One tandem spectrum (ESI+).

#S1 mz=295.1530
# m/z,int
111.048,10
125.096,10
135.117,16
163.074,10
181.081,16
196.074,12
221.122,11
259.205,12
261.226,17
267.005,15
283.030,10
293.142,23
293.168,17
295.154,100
Best ion formula, uncertain: C14H24NaO5+. The call may need more than this one scan. RT 9.2 min.

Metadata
Acquired on: maXis
Sample: method: maXis; run type: blank
Title: UCSF E lenta cultures of 30 isolates
